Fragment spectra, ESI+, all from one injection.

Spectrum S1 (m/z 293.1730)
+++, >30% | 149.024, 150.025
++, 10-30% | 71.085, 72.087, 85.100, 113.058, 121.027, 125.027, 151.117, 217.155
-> Ion formula probably C17H25O4+. This scan alone may not settle the call. tR 1481 s.

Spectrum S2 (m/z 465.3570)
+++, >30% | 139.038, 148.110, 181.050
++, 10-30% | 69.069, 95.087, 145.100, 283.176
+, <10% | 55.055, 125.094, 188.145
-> Ion formula probably C28H49O5+. This scan alone may not settle the call. tR 1596 s.
Annotated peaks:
55.055 C4H7+
139.038 C7H7O3+
145.100 C11H13+
181.050 C9H9O4+

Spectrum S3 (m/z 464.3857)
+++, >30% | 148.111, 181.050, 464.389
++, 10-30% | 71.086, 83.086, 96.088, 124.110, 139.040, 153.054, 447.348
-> Fragments with one fitting formula: 148.111 C10H14N+, 83.086 C6H11+, 71.086 C5H11+. tR 1596 s.

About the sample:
Sample origin: Nepenthes x ventrata
Acquired on: Bruker Daltonics maXis series
Treatment: fed Drosophila melanogaster
Extract: polar (methanol buffer)
Material: leaf blade
Time: 72 h
Method: concentrated injection, positive mode
Data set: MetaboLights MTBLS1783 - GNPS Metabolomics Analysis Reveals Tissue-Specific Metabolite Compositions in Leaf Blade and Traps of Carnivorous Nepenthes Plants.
Keywords: GNPS Metabolomics MetaboLights
